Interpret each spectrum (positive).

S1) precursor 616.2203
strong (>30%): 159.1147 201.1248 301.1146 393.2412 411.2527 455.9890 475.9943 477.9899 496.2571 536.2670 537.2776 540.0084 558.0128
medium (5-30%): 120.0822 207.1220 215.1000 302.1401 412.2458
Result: Likely formula C26H43NO10S2 ([M+Na]+, ion C26H43NNaO10S2+). A better scan would help confirm this. Confidence 0.77. tR 3.8 min.
Fragment ions: m/z 120.0822 C8H10N+; m/z 207.1220 C13H19S+; m/z 411.2527 C24H36NaO4+; m/z 536.2670 C26H43NNaO7S+

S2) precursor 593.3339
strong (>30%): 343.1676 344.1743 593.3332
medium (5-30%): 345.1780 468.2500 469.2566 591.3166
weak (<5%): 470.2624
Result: Likely formula C33H44N4O6 ([M+H]+, ion C33H45N4O6+). Class: Tetrapyrroles and derivatives. Confidence 0.73. tR 4.1 min.
Chance of each structure for C33H44N4O6 [M+H]+: CCC1=C(C)C(Cc2[nH]c(C=C3N=C(CC4NC(=O)C(C)C4CC)C(C)=C3CCC(=O)O)c(CCC(=O)O)c2C)NC1=O (in silico): 0.16; not listed: 0.84
Fragment ions: m/z 469.2566 C30H33N2O3+; m/z 593.3332 C33H45N4O6+ precursor

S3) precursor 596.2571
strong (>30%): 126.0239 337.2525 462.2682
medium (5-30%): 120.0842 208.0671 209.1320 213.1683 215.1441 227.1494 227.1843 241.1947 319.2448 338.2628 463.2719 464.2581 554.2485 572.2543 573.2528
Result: [M+H]+ of C26H45NO10S2; a weak lead is 3-Sulfocholyltaurine, CC(CCC(=O)NCCS(=O)(=O)O)C1CCC2C3C(O)CC4CC(OS(=O)(=O)O)CCC4(C)C3CC(O)C12C or something close to it. Class: Steroids and steroid derivatives. Confidence 0.52. tR 4.0 min.
Chance of each structure for C26H45NO10S2 [M+H]+: 3-Sulfocholyltaurine, CC(CCC(=O)NCCS(=O)(=O)O)C1CCC2C3C(O)CC4CC(OS(=O)(=O)O)CCC4(C)C3CC(O)C12C: 0.40; CC(CCC(=O)NCCS(=O)(=O)O)C1CCC2C3C(OS(=O)(=O)O)CC4CC(O)CCC4(C)C3CC(O)C12C: 0.13; CC(CCC(=O)NCCS(=O)(=O)O)C1CCC2C3C(OS(=O)(=O)O)C(O)C4CC(O)CCC4(C)C3CCC12C: 0.06; not listed: 0.41
Fragment ions: m/z 120.0842 C5H14NS+; m/z 126.0239 C2H8NO3S+; m/z 208.0671 C7H14NO4S+; m/z 213.1683 C13H25S+; m/z 215.1441 C15H19O+; m/z 227.1494 C13H23OS+; m/z 227.1843 C14H27S+; m/z 319.2448 C24H31+; m/z 464.2581 C22H42NO5S2+; m/z 554.2485 C24H44NO9S2+

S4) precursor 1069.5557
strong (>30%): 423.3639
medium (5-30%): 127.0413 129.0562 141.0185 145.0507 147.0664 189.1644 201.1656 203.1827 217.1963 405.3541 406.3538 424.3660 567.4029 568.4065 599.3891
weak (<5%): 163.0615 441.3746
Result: [M+H]+ of C54H84O21; probably Soyasaponin bg, CC1=C(O)C(=O)CC(OC2CC(C)(C)CC3C4=CCC5C6(C)CCC(OC7OC(C(=O)O)C(O)C(O)C7OC7OC(CO)C(O)C(O)C7OC7OC(C)C(O)C(O)C7O)C(C)(CO)C6CCC5(C)C4(C)CCC23C)O1 or a near isomer. Confidence 0.71. tR 5.6 min.
Chance of each structure for C54H84O21 [M+H]+: Soyasaponin bg, CC1=C(O)C(=O)CC(OC2CC(C)(C)CC3C4=CCC5C6(C)CCC(OC7OC(C(=O)O)C(O)C(O)C7OC7OC(CO)C(O)C(O)C7OC7OC(C)C(O)C(O)C7O)C(C)(CO)C6CCC5(C)C4(C)CCC23C)O1: 0.71; not listed: 0.29
Fragment ions: m/z 127.0413 C6H7O3+; m/z 129.0562 C6H9O3+; m/z 141.0185 C6H5O4+; m/z 145.0507 C6H9O4+; m/z 147.0664 C6H11O4+; m/z 163.0615 C6H11O5+; m/z 189.1644 C14H21+; m/z 201.1656 C15H21+; m/z 203.1827 C15H23+; m/z 217.1963 C16H25+; m/z 405.3541 C30H45+; m/z 423.3639 C30H47O+; m/z 441.3746 C30H49O2+; m/z 599.3891 C32H55O10+

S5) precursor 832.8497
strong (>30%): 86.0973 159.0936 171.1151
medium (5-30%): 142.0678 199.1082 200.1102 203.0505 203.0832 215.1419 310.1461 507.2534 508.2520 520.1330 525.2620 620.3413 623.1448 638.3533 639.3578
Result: Fragments with one fitting formula: 142.0678 C10H8N+, 86.0973 C5H12N+. tR 4.2 min.

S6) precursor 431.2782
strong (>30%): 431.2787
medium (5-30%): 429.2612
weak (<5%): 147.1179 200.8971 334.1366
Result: Best ion formula, uncertain: C24H40NaO5+. A better scan would help confirm this. tR 5.0 min.

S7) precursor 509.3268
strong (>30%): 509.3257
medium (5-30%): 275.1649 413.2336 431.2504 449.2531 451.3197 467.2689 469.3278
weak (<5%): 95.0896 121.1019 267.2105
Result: Best ion formula, uncertain: C30H46NaO5+. Confidence 0.70. tR 5.7 min.
Fragment ions: m/z 121.1019 C9H13+; m/z 275.1649 C15H24NaO3+; m/z 451.3197 C28H44NaO3+; m/z 509.3257 C30H46NaO5+ precursor

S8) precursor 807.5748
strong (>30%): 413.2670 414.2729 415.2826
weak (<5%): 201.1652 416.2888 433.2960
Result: Ion formula C48H80NaO8+; adduct and structure open. A better scan would help confirm this. tR 6.1 min.

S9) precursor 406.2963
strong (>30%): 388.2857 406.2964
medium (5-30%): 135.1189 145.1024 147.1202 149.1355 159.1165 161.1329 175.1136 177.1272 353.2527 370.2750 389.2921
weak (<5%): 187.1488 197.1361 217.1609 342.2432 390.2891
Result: Likely formula C24H39NO4 ([M+H]+, ion C24H40NO4+). Confidence 0.84. tR 4.1 min.
Chance of each structure for C24H39NO4 [M+H]+: CC(CCC(=O)O)C1CCC2C3NC(=O)CC4CC(O)CCC4(C)C3CCC12C: 0.14; CC(CCC(=O)O)C1CCC2C3C(=NO)CC4CC(O)CCC4(C)C3CCC12C: 0.10; CC(CCC(=O)O)C1CCC2C3CCC4CC(O)CCC4(C)C3CC(=O)NC12C: 0.04; not listed: 0.72
Fragment ions: m/z 135.1189 C10H15+; m/z 145.1024 C11H13+; m/z 161.1329 C12H17+; m/z 175.1136 C12H15O+; m/z 187.1488 C14H19+; m/z 197.1361 C15H17+; m/z 217.1609 C15H21O+; m/z 353.2527 C24H33O2+; m/z 388.2857 C24H38NO3+; m/z 406.2964 C24H40NO4+ precursor

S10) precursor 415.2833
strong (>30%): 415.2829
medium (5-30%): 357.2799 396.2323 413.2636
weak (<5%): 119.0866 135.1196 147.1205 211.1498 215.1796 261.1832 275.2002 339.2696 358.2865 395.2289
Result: Ion formula C24H40NaO4+; adduct and structure open. tR 6.0 min.

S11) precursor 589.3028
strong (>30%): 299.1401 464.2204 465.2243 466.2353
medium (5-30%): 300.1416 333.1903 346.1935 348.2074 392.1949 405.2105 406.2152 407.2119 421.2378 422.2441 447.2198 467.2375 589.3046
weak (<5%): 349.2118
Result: Likely formula C33H40N4O6 ([M+H]+, ion C33H41N4O6+). Class: Tetrapyrroles and derivatives. Confidence 0.86. tR 4.7 min.
Chance of each structure for C33H40N4O6 [M+H]+: CC=C1C(=CC2=NC(=Cc3[nH]c(CC4NC(=O)C(CC)=C4C)c(C)c3CCC(=O)O)C(CCC(=O)O)=C2C)NC(=O)C1C (in silico): 0.13; not listed: 0.87
Fragment ions: m/z 333.1903 C23H25O2+; m/z 346.1935 C22H24N3O+; m/z 405.2105 C26H29O4+; m/z 406.2152 C24H28N3O3+; m/z 407.2119 C23H27N4O3+; m/z 421.2378 C22H33N2O6+; m/z 447.2198 C28H31O5+; m/z 464.2204 C26H30N3O5+; m/z 465.2243 C30H29N2O3+; m/z 466.2353 C26H32N3O5+; m/z 589.3046 C33H41N4O6+ precursor

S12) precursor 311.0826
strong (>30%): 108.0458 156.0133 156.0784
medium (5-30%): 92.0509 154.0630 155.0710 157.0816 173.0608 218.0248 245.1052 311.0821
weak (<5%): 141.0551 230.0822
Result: Likely Sulfadimethoxine, COc1cc(NS(=O)(=O)c2ccc(N)cc2)nc(OC)n1 (C12H14N4O4S, [M+H]+). Class: Benzene and substituted derivatives. Confidence 0.79. tR 3.9 min.
Chance of each structure for C12H14N4O4S [M+H]+: Sulfadimethoxine, COc1cc(NS(=O)(=O)c2ccc(N)cc2)nc(OC)n1: 0.79; sulphamoprine, COc1cc(OC)nc(NS(=O)(=O)c2ccc(N)cc2)n1: 0.09; Sulfadoxine, COc1ncnc(NS(=O)(=O)c2ccc(N)cc2)c1OC: 0.05; not listed: 0.07
Fragment ions: m/z 92.0509 C6H6N+ (piece *c1ccc(N)cc1); m/z 108.0458 C6H6NO+; m/z 154.0630 C6H8N3O2+ (piece *Nc1cc(OC)nc(OC)n1); m/z 155.0710 C8H11O3+; m/z 156.0133 C6H6NO2S+ (piece *S(=O)(=O)c1ccc(N)cc1); m/z 156.0784 C6H10N3O2+ (piece *Nc1cc(OC)nc(OC)n1); m/z 218.0248 C6H8N3O4S+ (piece *S(=O)(=O)Nc1cc(OC)nc(OC)n1); m/z 245.1052 C12H13N4O2+; m/z 311.0821 C12H15N4O4S+ precursor

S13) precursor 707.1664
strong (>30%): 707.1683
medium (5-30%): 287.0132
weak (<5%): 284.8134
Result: Likely siloxane background ion. A better scan would help confirm this. Confidence 0.92. tR 9.6 min.

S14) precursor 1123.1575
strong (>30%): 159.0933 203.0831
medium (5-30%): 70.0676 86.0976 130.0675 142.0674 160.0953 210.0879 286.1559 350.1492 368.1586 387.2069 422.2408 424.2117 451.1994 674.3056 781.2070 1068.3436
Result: Fragments with one fitting formula: 142.0674 C10H8N+, 130.0675 C9H8N+, 86.0976 C5H12N+. tR 4.3 min.

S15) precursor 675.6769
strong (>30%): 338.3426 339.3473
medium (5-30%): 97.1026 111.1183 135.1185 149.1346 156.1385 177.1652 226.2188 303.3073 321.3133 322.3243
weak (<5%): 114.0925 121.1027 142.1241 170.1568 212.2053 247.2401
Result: Ion formula C44H87N2O2+; adduct and structure open. tR 9.3 min.

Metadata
Species: Mus musculus
Acquired on: maXis
Method: C18 UHPLC maXis positive
Extract: 50% methanol
Genotype: TH-Cre
Time: pre-injection day 1
Treatment: DREADD stimulation
Latitude and longitude as deposited: 34.15 N, 118.14 W
Material: fecal pellet
Title: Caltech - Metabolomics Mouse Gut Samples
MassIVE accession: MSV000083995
